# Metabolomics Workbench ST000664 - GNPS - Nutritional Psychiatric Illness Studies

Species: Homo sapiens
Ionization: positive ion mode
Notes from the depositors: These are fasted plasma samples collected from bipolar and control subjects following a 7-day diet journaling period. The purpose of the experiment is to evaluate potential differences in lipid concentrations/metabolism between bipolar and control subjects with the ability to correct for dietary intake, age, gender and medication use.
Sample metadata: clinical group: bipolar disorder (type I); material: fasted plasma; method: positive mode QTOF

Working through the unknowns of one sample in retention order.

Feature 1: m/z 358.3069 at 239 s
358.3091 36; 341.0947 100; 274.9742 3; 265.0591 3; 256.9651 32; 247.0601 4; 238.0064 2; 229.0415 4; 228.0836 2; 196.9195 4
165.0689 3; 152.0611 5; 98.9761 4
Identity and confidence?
Ion formula probably C22H41NNaO+. This ion alone may not settle the call. Some main peaks are unassigned, so the spectrum may be mixed.

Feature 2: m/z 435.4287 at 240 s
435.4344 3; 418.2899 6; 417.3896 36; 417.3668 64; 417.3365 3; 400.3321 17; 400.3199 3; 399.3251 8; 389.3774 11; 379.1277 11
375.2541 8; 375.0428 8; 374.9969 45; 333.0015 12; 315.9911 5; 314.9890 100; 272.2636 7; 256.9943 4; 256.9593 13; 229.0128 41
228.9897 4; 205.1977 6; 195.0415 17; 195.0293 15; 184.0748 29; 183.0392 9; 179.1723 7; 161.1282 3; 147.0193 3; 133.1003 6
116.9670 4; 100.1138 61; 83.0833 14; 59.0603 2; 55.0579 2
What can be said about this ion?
Ion formula probably C28H55N2O+. A better scan would help confirm this.

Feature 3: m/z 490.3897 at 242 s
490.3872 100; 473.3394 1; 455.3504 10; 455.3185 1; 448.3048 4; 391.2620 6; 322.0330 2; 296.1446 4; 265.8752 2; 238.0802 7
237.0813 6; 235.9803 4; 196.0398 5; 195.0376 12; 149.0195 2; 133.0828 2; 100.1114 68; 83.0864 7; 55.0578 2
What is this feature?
Ion formula probably C30H52NO4+. A better scan would help confirm this. Confidence 0.89.
Peak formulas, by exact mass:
- m/z 83.0864 C6H11+
- m/z 100.1114 C6H14N+
- m/z 455.3504 C30H47O3+ loss of H2O + NH3
- m/z 490.3872 C30H52NO4+ (precursor)

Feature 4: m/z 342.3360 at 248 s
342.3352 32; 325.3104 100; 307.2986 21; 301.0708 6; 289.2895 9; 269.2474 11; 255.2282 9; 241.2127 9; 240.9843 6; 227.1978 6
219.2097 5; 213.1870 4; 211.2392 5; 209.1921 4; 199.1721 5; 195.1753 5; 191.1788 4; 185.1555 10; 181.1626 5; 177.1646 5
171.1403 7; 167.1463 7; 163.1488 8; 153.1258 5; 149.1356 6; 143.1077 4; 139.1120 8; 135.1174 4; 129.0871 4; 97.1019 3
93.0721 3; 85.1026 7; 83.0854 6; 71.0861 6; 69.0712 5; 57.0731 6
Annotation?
Ion formula C21H44NO2+; adduct and structure open. A better scan would help confirm this. Confidence 0.94.
Peak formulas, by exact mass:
- m/z 71.0861 C5H11+
- m/z 83.0854 C6H11+
- m/z 135.1174 C10H15+
- m/z 139.1120 C9H15O+
- m/z 163.1488 C12H19+
- m/z 177.1646 C13H21+
- m/z 269.2474 C17H33O2+ loss of C4H11N
- m/z 289.2895 C21H37+ loss of 2 H2O + NH3
- m/z 307.2986 C21H39O+ loss of H2O + NH3
- m/z 325.3104 C21H41O2+ loss of NH3
- m/z 342.3352 C21H44NO2+ (precursor)

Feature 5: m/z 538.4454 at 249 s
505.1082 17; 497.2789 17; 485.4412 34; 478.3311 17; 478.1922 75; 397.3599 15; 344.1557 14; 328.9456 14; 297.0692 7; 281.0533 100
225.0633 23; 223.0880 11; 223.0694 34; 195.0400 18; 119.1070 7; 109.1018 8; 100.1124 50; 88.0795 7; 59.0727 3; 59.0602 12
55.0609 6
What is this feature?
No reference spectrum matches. No confident formula. By mass alone: 119.1070 C6H15O2+, 109.1018 C8H13+, 100.1124 C6H14N+, 59.0602 C2H7N2+.

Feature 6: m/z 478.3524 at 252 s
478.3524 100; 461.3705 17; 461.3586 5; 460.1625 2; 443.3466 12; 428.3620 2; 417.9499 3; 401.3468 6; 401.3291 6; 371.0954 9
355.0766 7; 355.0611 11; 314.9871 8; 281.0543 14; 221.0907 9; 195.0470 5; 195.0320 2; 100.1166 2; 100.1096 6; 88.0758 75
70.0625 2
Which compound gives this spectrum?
Ion formula probably C28H48NO5+. A better scan would help confirm this.

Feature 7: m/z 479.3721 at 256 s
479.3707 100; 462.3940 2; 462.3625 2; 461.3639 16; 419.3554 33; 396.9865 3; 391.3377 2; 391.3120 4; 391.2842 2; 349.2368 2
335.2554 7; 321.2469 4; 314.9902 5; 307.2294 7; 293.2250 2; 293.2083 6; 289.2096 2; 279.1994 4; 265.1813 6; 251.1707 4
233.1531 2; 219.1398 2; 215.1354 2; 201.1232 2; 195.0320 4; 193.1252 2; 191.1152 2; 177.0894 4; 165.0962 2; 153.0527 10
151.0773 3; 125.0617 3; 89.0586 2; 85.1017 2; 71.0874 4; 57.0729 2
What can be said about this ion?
Likely formula C29H50O5 ([M+H]+, ion C29H51O5+). A better scan would help confirm this. Confidence 0.78.
Peak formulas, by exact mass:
- m/z 85.1017 C6H13+
- m/z 219.1398 C14H19O2+
- m/z 233.1531 C15H21O2+
- m/z 265.1813 C16H25O3+
- m/z 307.2294 C19H31O3+
- m/z 349.2368 C21H33O4+
- m/z 391.2842 C24H39O4+ loss of C5H12O
- m/z 419.3554 C27H47O3+ loss of C2H4O2
- m/z 461.3639 C29H49O4+ loss of H2O
- m/z 479.3707 C29H51O5+ (precursor)

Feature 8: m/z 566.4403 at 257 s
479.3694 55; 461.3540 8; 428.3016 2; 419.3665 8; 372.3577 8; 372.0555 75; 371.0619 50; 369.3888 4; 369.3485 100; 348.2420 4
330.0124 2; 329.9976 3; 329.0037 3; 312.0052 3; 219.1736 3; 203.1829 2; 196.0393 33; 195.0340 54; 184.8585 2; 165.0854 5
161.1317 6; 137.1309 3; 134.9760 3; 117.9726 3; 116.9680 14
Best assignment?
Ion formula probably C33H60NO6+. A better scan would help confirm this.

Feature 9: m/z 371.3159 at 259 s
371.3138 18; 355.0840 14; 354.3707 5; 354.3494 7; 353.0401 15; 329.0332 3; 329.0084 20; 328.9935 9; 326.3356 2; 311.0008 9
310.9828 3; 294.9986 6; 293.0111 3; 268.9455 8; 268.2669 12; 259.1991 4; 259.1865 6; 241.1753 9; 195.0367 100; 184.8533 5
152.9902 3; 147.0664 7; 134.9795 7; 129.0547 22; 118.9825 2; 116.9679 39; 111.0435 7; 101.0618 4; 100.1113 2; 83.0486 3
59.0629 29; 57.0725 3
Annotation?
Ion formula probably C22H43O4+. The call may need more than this one scan. Some main peaks are unassigned, so the spectrum may be mixed.

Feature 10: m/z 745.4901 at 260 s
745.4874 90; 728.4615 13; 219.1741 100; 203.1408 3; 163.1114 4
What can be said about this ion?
Tentatively CC(C)(C)c1cc(Cn2c(=O)n(Cc3cc(C(C)(C)C)c(O)c(C(C)(C)C)c3)c(=O)n(Cc3cc(C(C)(C)C)c(O)c(C(C)(C)C)c3)c2=O)ccc1O (C44H61N3O6, [M+NH4]+). Likely class: Benzene and substituted derivatives. Confidence 0.67.
Ranked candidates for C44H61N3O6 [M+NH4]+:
- CC(C)(C)c1cc(Cn2c(=O)n(Cc3cc(C(C)(C)C)c(O)c(C(C)(C)C)c3)c(=O)n(Cc3cc(C(C)(C)C)c(O)c(C(C)(C)C)c3)c2=O)ccc1O: 0.67
- something else: 0.33
Peak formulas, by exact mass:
- m/z 163.1114 C11H15O+
- m/z 219.1741 C15H23O+
- m/z 728.4615 C44H62N3O6+ loss of NH3
- m/z 745.4874 C44H65N4O6+ (precursor)

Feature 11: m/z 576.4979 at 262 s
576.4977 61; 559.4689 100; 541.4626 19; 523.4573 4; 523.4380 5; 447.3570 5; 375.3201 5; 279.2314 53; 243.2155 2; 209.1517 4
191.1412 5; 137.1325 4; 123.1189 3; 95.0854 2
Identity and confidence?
Ion formula probably C36H66NO4+. The call may need more than this one scan.

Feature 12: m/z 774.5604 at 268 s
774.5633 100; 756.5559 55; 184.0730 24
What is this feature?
Likely the lipid PC 34:2;O (C42H80NO9P, [M+H]+). Confidence 0.75.
Peak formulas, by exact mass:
- m/z 184.0730 C5H15NO4P+
- m/z 756.5559 C42H79NO8P+ loss of H2O
- m/z 774.5633 C42H81NO9P+ (precursor)

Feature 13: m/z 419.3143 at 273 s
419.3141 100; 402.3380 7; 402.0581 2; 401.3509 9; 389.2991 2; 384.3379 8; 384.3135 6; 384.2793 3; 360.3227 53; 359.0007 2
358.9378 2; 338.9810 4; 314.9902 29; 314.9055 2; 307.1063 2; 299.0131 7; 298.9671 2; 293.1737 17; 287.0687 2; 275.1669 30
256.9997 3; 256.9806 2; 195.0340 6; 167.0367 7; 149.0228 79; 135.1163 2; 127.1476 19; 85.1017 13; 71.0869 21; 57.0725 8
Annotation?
Ion formula C26H43O4+; adduct and structure open. A better scan would help confirm this.

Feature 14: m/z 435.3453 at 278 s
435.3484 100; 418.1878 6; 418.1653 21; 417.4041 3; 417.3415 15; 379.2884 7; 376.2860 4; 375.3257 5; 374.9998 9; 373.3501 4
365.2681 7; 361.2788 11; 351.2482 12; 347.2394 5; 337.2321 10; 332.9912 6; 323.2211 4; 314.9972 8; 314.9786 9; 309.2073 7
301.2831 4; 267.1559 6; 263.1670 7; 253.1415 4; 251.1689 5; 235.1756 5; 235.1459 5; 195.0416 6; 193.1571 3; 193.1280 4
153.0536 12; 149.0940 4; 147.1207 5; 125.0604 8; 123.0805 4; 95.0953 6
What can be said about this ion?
Ion formula probably C27H47O4+.

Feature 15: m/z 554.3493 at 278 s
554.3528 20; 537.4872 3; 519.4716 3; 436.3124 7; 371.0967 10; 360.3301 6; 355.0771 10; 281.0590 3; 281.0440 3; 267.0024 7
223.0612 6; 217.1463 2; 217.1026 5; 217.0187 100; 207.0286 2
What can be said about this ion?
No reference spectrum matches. Formula candidates: C30H52NO6S+, score 0.09.

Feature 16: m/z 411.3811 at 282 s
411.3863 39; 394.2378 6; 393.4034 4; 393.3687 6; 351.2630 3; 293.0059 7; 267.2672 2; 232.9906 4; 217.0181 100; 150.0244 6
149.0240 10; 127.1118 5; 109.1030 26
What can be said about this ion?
Ion formula probably C26H51O3+. This ion alone may not settle the call. Some main peaks are unassigned, so the spectrum may be mixed.
